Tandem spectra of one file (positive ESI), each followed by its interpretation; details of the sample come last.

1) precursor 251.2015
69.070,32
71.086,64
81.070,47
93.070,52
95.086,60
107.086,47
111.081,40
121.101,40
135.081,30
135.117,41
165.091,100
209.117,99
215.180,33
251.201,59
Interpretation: Likely formula C16H26O2 ([M+H]+, ion C16H27O2+). Confidence 0.84. Eluted at 4.7 min.
Assigned peaks: 69.070 C5H9+; 71.086 C5H11+; 81.070 C6H9+; 93.070 C7H9+; 95.086 C7H11+; 107.086 C8H11+; 111.081 C7H11O+; 135.081 C9H11O+; 135.117 C10H15+; 165.091 C10H13O2+ loss of C6H14; 215.180 C16H23+ loss of 2 H2O; 251.201 C16H27O2+ precursor

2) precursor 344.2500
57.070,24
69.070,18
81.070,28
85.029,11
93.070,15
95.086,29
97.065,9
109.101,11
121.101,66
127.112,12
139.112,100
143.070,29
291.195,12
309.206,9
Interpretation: Small ions: 139.112 C9H15O+, 109.101 C8H13+, 97.065 C6H9O+, 95.086 C7H11+, 93.070 C7H9+, 85.029 C4H5O2+, 81.070 C6H9+, 69.070 C5H9+, 57.070 C4H9+. No confident formula. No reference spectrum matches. Eluted at 4.8 min.

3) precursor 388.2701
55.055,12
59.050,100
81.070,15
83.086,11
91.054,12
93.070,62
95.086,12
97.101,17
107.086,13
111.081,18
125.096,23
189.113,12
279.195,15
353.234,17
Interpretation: Likely formula C20H34O6 ([M+NH4]+, ion C20H38NO6+). Confidence 0.84. Eluted at 4.8 min.
Assigned peaks: 55.055 C4H7+; 59.050 C3H7O+; 81.070 C6H9+; 83.086 C6H11+; 91.054 C7H7+; 93.070 C7H9+; 95.086 C7H11+; 97.101 C7H13+; 107.086 C8H11+; 111.081 C7H11O+; 189.113 C9H17O4+; 279.195 C17H27O3+; 353.234 C20H33O5+ loss of H2O + NH3

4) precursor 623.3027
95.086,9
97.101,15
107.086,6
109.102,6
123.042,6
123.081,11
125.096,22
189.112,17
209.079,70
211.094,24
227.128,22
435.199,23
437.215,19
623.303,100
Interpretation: Ion formula probably C30H48NaO12+. Confidence 0.58. Eluted at 4.8 min.
Assigned peaks: 95.086 C7H11+; 97.101 C7H13+; 107.086 C8H11+; 109.102 C8H13+; 123.042 C5H8NaO2+; 189.112 C9H17O4+; 209.079 C9H14NaO4+; 211.094 C9H16NaO4+; 227.128 C12H19O4+; 435.199 C21H32NaO8+; 437.215 C21H34NaO8+; 623.303 C30H48NaO12+ precursor

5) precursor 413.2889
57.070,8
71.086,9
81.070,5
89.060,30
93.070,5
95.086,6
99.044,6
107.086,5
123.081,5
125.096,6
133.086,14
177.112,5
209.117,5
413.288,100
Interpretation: Ion formula probably C23H41O6+. Another ion of the same compound would help confirm this. Confidence 0.82. Eluted at 4.8 min.
Assigned peaks: 57.070 C4H9+; 71.086 C5H11+; 81.070 C6H9+; 93.070 C7H9+; 95.086 C7H11+; 99.044 C5H7O2+; 107.086 C8H11+; 209.117 C12H17O3+; 413.288 C23H41O6+ precursor

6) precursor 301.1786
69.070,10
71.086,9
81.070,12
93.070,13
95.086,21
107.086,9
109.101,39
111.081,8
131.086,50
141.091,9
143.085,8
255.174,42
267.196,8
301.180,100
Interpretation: Tentatively Angustanoic acid G, CC(=O)c1ccc2c(c1)CCC1C(C)(C(=O)O)CCCC21C or a related isomer (C19H24O3, [M+H]+). Confidence 0.50. Eluted at 4.8 min.
Assigned peaks: 69.070 C5H9+; 71.086 C5H11+; 81.070 C6H9+; 93.070 C7H9+; 95.086 C7H11+; 107.086 C8H11+; 109.101 C8H13+; 111.081 C7H11O+; 131.086 C10H11+; 141.091 C8H13O2+; 143.085 C11H11+; 255.174 C18H23O+ loss of CH2O2; 301.180 C19H25O3+ precursor
Ranked candidates for C19H24O3 [M+H]+: Angustanoic acid G, CC(=O)c1ccc2c(c1)CCC1C(C)(C(=O)O)CCCC21C, p=38%; none of these, p=62%

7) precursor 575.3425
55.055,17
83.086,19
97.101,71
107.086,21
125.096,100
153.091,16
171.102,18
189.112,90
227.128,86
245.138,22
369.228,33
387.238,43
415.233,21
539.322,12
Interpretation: Ion formula probably C29H51O11+. Eluted at 4.8 min.
Assigned peaks: 55.055 C4H7+; 83.086 C6H11+; 97.101 C7H13+; 107.086 C8H11+; 153.091 C9H13O2+; 171.102 C9H15O3+; 189.112 C9H17O4+; 227.128 C12H19O4+; 245.138 C12H21O5+; 369.228 C20H33O6+; 387.238 C20H35O7+; 415.233 C21H35O8+; 539.322 C29H47O9+ loss of 2 H2O

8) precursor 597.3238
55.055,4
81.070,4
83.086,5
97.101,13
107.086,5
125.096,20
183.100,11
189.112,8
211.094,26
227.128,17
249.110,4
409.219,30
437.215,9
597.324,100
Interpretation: Ion formula probably C29H50NaO11+. Eluted at 4.8 min.
Assigned peaks: 55.055 C4H7+; 81.070 C6H9+; 83.086 C6H11+; 97.101 C7H13+; 107.086 C8H11+; 183.100 C8H16NaO3+; 189.112 C9H17O4+; 211.094 C9H16NaO4+; 227.128 C12H19O4+; 249.110 C12H18NaO4+; 409.219 C20H34NaO7+; 437.215 C21H34NaO8+; 597.324 C29H50NaO11+ precursor

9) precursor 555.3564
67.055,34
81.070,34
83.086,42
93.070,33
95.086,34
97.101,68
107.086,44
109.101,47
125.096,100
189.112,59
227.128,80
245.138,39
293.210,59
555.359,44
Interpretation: Small ions: 109.101 C8H13+, 107.086 C8H11+, 97.101 C7H13+, 95.086 C7H11+, 93.070 C7H9+, 83.086 C6H11+, 81.070 C6H9+, 67.055 C5H7+. No confident formula. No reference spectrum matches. Eluted at 4.8 min.

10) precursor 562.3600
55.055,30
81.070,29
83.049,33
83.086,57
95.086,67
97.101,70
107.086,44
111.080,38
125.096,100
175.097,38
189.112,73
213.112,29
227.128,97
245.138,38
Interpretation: Tentative formulas, best first: C28H52NO10+ (score 0.51, explains 100%). If right, neutral C28H48O10, [M+NH4]+. Under C28H52NO10+: fragments: 245.138 C12H21O5+, 227.128 C12H19O4+, 213.112 C11H17O4+, 189.112 C9H17O4+, 175.097 C8H15O4+, 111.080 C7H11O+, 107.086 C8H11+, 97.101 C7H13+, 95.086 C7H11+, 83.086 C6H11+, 83.049 C5H7O+, 81.070 C6H9+, 55.055 C4H7+. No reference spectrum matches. Eluted at 4.8 min.

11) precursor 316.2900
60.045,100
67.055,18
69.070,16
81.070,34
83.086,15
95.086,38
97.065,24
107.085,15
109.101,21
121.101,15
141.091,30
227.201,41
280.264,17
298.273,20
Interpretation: Small ions: 109.101 C8H13+, 107.085 C8H11+, 97.065 C6H9O+, 95.086 C7H11+, 83.086 C6H11+, 81.070 C6H9+, 69.070 C5H9+, 67.055 C5H7+, 60.045 C2H6NO+. No confident formula. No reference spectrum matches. Eluted at 4.8 min.

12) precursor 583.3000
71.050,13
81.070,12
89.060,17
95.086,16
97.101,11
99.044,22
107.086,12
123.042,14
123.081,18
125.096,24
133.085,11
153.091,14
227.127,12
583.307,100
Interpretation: Small ions: 107.086 C8H11+, 97.101 C7H13+, 95.086 C7H11+, 89.060 C4H9O2+, 81.070 C6H9+, 71.050 C4H7O+. Commonly read as 89.060 (polyethylene glycol unit), though other structures fit. No confident formula. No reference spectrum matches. Eluted at 4.8 min.

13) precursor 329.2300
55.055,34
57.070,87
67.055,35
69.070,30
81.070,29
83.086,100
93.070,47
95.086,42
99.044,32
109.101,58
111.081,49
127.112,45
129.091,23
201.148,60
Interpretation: Ion formula probably C18H33O5+. Confidence 0.81. Eluted at 4.8 min.
Assigned peaks: 55.055 C4H7+; 57.070 C4H9+; 67.055 C5H7+; 69.070 C5H9+; 81.070 C6H9+; 83.086 C6H11+; 93.070 C7H9+; 95.086 C7H11+; 99.044 C5H7O2+; 109.101 C8H13+; 111.081 C7H11O+; 127.112 C8H15O+; 129.091 C7H13O2+; 201.148 C11H21O3+

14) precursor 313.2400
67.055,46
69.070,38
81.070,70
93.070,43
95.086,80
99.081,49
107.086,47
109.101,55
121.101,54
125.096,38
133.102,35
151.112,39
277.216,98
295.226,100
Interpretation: Small ions: 109.101 C8H13+, 107.086 C8H11+, 99.081 C6H11O+, 95.086 C7H11+, 93.070 C7H9+, 81.070 C6H9+, 69.070 C5H9+, 67.055 C5H7+. No confident formula. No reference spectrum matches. Eluted at 4.8 min.

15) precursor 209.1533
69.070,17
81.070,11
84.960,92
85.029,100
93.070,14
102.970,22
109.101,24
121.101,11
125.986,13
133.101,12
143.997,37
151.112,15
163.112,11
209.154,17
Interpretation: Likely formula C13H20O2 ([M+H]+, ion C13H21O2+). Confidence 0.87. Eluted at 4.8 min.
Assigned peaks: 69.070 C5H9+; 81.070 C6H9+; 85.029 C4H5O2+; 93.070 C7H9+; 109.101 C8H13+; 133.101 C10H13+ loss of C3H8O2; 151.112 C10H15O+ loss of C3H6O; 163.112 C11H15O+ loss of C2H6O; 209.154 C13H21O2+ precursor

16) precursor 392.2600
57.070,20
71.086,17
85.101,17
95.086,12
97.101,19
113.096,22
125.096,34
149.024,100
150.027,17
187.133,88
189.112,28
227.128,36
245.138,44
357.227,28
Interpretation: Small ions: 113.096 C7H13O+, 97.101 C7H13+, 95.086 C7H11+, 85.101 C6H13+, 71.086 C5H11+, 57.070 C4H9+. No confident formula. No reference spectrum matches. Eluted at 4.8 min.

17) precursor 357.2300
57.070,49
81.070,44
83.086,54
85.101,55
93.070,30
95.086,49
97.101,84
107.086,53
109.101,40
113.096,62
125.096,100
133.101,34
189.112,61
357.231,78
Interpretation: Small ions: 133.101 C10H13+, 113.096 C7H13O+, 109.101 C8H13+, 107.086 C8H11+, 97.101 C7H13+, 95.086 C7H11+, 93.070 C7H9+, 85.101 C6H13+, 83.086 C6H11+, 81.070 C6H9+, 57.070 C4H9+. No confident formula. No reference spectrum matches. Eluted at 4.8 min.

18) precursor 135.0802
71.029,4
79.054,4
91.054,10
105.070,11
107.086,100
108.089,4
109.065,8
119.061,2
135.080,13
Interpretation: Likely formula C9H10O ([M+H]+, ion C9H11O+). Class: Benzene and substituted derivatives. Confidence 0.88. Eluted at 4.8 min.
Assigned peaks: 79.054 C6H7+ loss of C3H4O; 91.054 C7H7+ loss of C2H4O; 105.070 C8H9+ loss of CH2O; 107.086 C8H11+ loss of CO; 109.065 C7H9O+ loss of C2H2; 135.080 C9H11O+ precursor
Ranked candidates for C9H10O [M+H]+: 3,4-Dimethylbenzaldehyde, Cc1ccc(C=O)cc1C, p=15%; 2,4-Dimethylbenzaldehyde, Cc1ccc(C=O)c(C)c1, p=7%; 3,5-Dimethylbenzaldehyde, Cc1cc(C)cc(C=O)c1, p=4%; none of these, p=74%

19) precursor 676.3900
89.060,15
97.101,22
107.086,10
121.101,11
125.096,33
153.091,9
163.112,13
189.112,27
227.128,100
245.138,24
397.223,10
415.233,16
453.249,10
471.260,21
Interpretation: Likely formula C33H54O13 ([M+NH4]+, ion C33H58NO13+). This scan alone may not settle the call. Confidence 0.74. Eluted at 4.8 min.
Assigned peaks: 89.060 C4H9O2+; 97.101 C7H13+; 107.086 C8H11+; 153.091 C9H13O2+; 163.112 C11H15O+; 189.112 C9H17O4+; 227.128 C12H19O4+; 245.138 C12H21O5+; 397.223 C21H33O7+; 415.233 C21H35O8+; 453.249 C24H37O8+; 471.260 C24H39O9+

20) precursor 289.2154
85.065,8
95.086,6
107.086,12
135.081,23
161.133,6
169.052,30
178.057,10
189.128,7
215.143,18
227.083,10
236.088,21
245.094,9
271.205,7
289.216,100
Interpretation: Ion formula probably C19H29O2+. Confidence 0.80. Eluted at 4.8 min.
Assigned peaks: 85.065 C5H9O+; 95.086 C7H11+; 107.086 C8H11+; 135.081 C9H11O+; 161.133 C12H17+; 189.128 C13H17O+; 215.143 C15H19O+ loss of C4H10O; 271.205 C19H27O+ loss of H2O; 289.216 C19H29O2+ precursor

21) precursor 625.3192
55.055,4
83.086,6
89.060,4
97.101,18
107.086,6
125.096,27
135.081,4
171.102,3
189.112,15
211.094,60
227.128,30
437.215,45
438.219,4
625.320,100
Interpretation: Ion formula probably C30H50NaO12+. Eluted at 4.8 min.
Assigned peaks: 55.055 C4H7+; 83.086 C6H11+; 89.060 C4H9O2+; 97.101 C7H13+; 107.086 C8H11+; 135.081 C9H11O+; 171.102 C9H15O3+; 189.112 C9H17O4+; 211.094 C9H16NaO4+; 227.128 C12H19O4+; 625.320 C30H50NaO12+ precursor

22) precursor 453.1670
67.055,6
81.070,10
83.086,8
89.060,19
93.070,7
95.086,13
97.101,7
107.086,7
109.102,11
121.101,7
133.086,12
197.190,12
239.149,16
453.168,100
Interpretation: Tentative formulas, best first: C22H30O8P+ (score 0.63, explains 100%); C24H25N2O7+ (score 0.16, explains 100%). If right, neutral C22H29O8P, [M+H]+. Under C22H30O8P+: main product ions: 197.190 C13H25O+, 133.086 C6H13O3+, 109.102 C8H13+, 107.086 C8H11+, 97.101 C7H13+, 95.086 C7H11+, 93.070 C7H9+, 89.060 C4H9O2+, 83.086 C6H11+, 81.070 C6H9+, 67.055 C5H7+. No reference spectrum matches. Eluted at 4.9 min.

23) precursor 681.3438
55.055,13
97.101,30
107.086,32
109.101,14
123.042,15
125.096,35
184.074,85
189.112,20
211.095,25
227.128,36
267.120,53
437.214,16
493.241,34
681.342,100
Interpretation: Small ions: 109.101 C8H13+, 107.086 C8H11+, 97.101 C7H13+, 55.055 C4H7+. Tentative formulas, best first: C33H54NaO13+ (score 0.12, explains 100%). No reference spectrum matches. Eluted at 4.9 min.

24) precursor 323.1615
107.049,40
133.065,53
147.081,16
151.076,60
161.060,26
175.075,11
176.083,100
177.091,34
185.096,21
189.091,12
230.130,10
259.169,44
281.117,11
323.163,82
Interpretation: Small ions: 107.049 C7H7O+. Tentative formulas, best first: C19H24NaO3+ (score 0.15, explains 96%). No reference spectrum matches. Eluted at 4.9 min.

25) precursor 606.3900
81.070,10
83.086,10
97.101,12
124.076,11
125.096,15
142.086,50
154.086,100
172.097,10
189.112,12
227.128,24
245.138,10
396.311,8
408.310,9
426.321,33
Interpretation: Small ions: 154.086 C8H12NO2+, 142.086 C7H12NO2+, 124.076 C7H10NO+, 97.101 C7H13+, 83.086 C6H11+, 81.070 C6H9+. Tentative formulas, best first: C36H52N3O5+ (score 0.26, explains 100%). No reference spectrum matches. Eluted at 4.9 min.

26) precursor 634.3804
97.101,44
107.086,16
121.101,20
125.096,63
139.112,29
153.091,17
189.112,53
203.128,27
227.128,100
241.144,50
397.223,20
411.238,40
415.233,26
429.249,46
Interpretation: Ion formula probably C31H56NO12+. Eluted at 4.9 min.
Assigned peaks: 97.101 C7H13+; 107.086 C8H11+; 139.112 C9H15O+; 153.091 C9H13O2+; 189.112 C9H17O4+; 203.128 C10H19O4+; 227.128 C12H19O4+; 241.144 C13H21O4+; 397.223 C21H33O7+; 411.238 C22H35O7+; 415.233 C21H35O8+; 429.249 C22H37O8+

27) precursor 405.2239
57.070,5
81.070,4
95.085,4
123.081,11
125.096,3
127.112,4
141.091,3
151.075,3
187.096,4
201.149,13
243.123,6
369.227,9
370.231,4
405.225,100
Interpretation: Small ions: 127.112 C8H15O+, 95.085 C7H11+, 81.070 C6H9+, 57.070 C4H9+. Tentative formulas, best first: C21H34NaO6+ (score 0.10, explains 87%). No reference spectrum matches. Eluted at 4.9 min.

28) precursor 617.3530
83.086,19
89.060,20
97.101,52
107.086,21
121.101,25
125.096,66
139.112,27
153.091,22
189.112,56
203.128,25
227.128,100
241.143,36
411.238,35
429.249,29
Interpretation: Ion formula probably C31H53O12+. Eluted at 4.9 min.
Assigned peaks: 83.086 C6H11+; 89.060 C4H9O2+; 97.101 C7H13+; 107.086 C8H11+; 139.112 C9H15O+; 153.091 C9H13O2+; 189.112 C9H17O4+; 203.128 C10H19O4+; 227.128 C12H19O4+; 241.143 C13H21O4+; 411.238 C22H35O7+; 429.249 C22H37O8+

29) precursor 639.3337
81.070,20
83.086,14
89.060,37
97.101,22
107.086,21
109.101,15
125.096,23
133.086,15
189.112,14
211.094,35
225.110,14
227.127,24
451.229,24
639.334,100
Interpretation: Ion formula probably C31H52NaO12+. Eluted at 5.0 min.
Assigned peaks: 81.070 C6H9+; 83.086 C6H11+; 89.060 C4H9O2+; 97.101 C7H13+; 107.086 C8H11+; 109.101 C8H13+; 133.086 C6H13O3+; 189.112 C9H17O4+; 211.094 C9H16NaO4+; 225.110 C10H18NaO4+; 227.127 C12H19O4+; 451.229 C22H36NaO8+; 639.334 C31H52NaO12+ precursor

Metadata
Source: Homo sapiens
Acquired on: Q Exactive
Extract: ethanol-water (9:1)
Material: nasal cavity
Method: C18 positive ESI, Q Exactive
Clinical group: healthy
Project: Amerindians UrbanizationGradient
Tags: feces, urine, skin, urban
